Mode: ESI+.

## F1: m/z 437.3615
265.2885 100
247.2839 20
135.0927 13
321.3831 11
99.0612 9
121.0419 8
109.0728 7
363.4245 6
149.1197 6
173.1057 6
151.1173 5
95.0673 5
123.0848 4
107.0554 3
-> Best ion formula, uncertain: C27H49O4+. It comes off at 66.3 min.
Peak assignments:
265.2885 C19H37+ (loss of C8H12O4)

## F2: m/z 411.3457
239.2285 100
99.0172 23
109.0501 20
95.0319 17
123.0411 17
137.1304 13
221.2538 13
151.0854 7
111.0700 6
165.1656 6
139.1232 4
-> Ion formula C25H47O4+; adduct and structure open. This scan alone may not settle the call. Some main peaks are unassigned, so the spectrum may be mixed. It comes off at 66.3 min.

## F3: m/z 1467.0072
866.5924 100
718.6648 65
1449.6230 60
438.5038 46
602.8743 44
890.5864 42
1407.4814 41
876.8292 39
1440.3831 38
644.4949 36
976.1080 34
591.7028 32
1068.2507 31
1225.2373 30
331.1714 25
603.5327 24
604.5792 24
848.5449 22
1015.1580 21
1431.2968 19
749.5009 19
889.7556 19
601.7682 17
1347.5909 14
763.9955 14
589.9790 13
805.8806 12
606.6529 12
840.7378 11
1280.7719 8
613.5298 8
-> Best ion formula, uncertain: C81H146NO17P2+. Some main peaks are unassigned, so the spectrum may be mixed. It comes off at 66.5 min.

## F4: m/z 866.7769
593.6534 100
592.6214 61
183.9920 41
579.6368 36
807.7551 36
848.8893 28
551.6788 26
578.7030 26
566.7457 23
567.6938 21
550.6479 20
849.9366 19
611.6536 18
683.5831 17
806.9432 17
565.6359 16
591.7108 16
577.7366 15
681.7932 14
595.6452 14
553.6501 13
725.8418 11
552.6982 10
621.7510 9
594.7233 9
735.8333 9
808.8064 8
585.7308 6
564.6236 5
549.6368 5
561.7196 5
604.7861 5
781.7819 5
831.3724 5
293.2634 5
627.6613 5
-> Best ion formula, uncertain: C53H104NO7+. This ion alone may not settle the call. It comes off at 66.7 min.

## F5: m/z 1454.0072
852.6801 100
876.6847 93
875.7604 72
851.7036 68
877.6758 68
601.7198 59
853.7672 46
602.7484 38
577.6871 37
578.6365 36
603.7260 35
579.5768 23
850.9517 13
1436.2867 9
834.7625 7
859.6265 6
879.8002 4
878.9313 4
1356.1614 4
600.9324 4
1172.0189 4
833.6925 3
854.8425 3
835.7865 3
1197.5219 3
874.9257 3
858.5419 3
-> Best ion formula, uncertain: C81H147O17P2+. This ion alone may not settle the call. Some main peaks are unassigned, so the spectrum may be mixed. It comes off at 67.0 min.

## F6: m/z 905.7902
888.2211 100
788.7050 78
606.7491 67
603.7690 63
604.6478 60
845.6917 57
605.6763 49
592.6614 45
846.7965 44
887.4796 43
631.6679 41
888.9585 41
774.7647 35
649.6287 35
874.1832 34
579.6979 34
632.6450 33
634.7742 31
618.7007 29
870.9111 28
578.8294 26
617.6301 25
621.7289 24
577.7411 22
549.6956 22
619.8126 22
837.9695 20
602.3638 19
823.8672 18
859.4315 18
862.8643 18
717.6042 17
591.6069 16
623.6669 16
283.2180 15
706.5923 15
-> Best ion formula, uncertain: C55H105N2O7+. This ion alone may not settle the call. It comes off at 67.2 min.

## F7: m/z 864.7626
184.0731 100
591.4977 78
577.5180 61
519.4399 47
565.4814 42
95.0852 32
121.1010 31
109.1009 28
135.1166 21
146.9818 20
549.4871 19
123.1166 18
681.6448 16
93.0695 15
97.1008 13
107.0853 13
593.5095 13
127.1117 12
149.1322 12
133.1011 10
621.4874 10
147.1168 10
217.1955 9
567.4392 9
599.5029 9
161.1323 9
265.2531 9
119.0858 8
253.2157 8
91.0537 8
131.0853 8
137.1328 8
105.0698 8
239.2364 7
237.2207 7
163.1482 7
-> Low-mass fragments fit 163.1482 C12H19+, 161.1323 C12H17+, 149.1322 C11H17+, 147.1168 C11H15+, 137.1328 C10H17+, 135.1166 C10H15+, 133.1011 C10H13+, 131.0853 C10H11+, 127.1117 C8H15O+, 123.1166 C9H15+, 121.1010 C9H13+, 119.0858 C9H11+, 109.1009 C8H13+, 107.0853 C8H11+, 105.0698 C8H9+, 97.1008 C7H13+, 95.0852 C7H11+, 93.0695 C7H9+, 91.0537 C7H7+. Formula: undetermined. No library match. It comes off at 67.2 min.

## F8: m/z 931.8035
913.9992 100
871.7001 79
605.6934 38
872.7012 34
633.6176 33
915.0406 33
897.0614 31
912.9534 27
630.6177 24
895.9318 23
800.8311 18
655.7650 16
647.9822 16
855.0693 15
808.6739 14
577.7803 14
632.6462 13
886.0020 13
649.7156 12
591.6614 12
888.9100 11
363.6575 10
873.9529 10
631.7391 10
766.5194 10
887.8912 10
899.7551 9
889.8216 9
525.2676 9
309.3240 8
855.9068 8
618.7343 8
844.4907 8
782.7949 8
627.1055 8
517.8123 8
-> Ion formula C57H107N2O7+; adduct and structure open. This ion alone may not settle the call. It comes off at 67.3 min.

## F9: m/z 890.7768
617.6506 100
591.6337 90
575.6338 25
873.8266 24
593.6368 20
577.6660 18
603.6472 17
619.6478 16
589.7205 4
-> Ion formula C55H104NO7+; adduct and structure open. This scan alone may not settle the call. It comes off at 67.3 min.

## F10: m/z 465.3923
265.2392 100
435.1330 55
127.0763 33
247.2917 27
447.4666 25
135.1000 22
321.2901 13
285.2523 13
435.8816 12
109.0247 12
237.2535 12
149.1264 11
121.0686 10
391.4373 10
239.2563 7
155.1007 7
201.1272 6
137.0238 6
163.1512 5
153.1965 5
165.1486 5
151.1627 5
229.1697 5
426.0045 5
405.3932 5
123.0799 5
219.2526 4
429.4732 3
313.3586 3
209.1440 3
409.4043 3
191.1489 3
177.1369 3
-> Ion formula C29H53O4+; adduct and structure open. This scan alone may not settle the call. Some main peaks are unassigned, so the spectrum may be mixed. It comes off at 67.6 min.

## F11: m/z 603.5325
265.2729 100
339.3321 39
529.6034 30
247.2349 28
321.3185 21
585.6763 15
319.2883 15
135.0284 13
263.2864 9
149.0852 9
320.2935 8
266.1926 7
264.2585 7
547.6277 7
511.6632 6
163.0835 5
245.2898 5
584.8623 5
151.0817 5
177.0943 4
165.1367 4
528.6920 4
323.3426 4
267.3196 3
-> Best ion formula, uncertain: C39H71O4+. Some main peaks are unassigned, so the spectrum may be mixed. It comes off at 67.7 min.

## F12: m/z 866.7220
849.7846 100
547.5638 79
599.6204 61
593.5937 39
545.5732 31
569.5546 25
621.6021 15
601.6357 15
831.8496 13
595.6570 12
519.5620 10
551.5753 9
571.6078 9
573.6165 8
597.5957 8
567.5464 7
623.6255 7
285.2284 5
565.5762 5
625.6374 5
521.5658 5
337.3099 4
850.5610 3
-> Best ion formula, uncertain: C55H96NO6+. It comes off at 68.0 min.

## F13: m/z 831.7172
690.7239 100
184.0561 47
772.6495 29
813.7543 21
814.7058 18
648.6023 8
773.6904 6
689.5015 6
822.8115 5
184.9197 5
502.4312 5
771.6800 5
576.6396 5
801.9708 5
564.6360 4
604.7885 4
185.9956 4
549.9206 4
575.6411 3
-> Best ion formula, uncertain: C51H95N2O6+. This ion alone may not settle the call. It comes off at 68.1 min.

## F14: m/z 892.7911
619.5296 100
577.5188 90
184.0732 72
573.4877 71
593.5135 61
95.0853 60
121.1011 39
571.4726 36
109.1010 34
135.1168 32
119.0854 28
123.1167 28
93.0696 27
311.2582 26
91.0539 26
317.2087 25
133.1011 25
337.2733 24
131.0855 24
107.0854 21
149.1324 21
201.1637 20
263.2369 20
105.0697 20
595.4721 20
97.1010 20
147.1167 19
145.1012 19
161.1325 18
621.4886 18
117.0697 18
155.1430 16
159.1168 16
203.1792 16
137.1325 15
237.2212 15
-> Low-mass fragments fit 161.1325 C12H17+, 159.1168 C12H15+, 155.1430 C10H19O+, 149.1324 C11H17+, 147.1167 C11H15+, 145.1012 C11H13+, 137.1325 C10H17+, 135.1168 C10H15+, 133.1011 C10H13+, 131.0855 C10H11+, 123.1167 C9H15+, 121.1011 C9H13+, 119.0854 C9H11+, 117.0697 C9H9+, 109.1010 C8H13+, 107.0854 C8H11+, 105.0697 C8H9+, 97.1010 C7H13+, 95.0853 C7H11+, 93.0696 C7H9+, 91.0539 C7H7+. Formula: undetermined. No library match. It comes off at 68.2 min.

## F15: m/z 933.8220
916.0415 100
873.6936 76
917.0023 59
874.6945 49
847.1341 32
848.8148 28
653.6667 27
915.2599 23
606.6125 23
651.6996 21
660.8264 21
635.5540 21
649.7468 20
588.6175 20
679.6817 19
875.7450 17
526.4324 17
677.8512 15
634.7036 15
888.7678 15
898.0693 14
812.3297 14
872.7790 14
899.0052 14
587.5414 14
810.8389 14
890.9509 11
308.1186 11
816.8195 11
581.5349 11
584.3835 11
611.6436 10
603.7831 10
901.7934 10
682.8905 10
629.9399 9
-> Ion formula C57H109N2O7+; adduct and structure open. This ion alone may not settle the call. It comes off at 68.2 min.

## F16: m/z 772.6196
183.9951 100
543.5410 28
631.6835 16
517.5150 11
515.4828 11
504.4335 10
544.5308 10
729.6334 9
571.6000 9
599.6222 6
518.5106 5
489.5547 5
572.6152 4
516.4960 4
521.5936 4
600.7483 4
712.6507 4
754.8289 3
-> Best ion formula, uncertain: C44H87NO7P+. It comes off at 68.4 min.

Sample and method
Organism: Papio anubis
Acquired on: LTQ Orbitrap Velos (Thermo Scientific)
Study design: Study of how moderate maternal nutrient restriction causing intrauterine growth restriction affects fetal baboon cardiac tissue. Lipidomics of fetal heart tissue was done, with fetuses from control-fed or 70% diet-restricted mothers.
Material: fetal cardiac tissue
Dataset: MetaboLights MTBLS426 - GNPS Sexual dimorphism in the fetal cardiac response to maternal nutrient restriction.
Keywords: Papio anubis
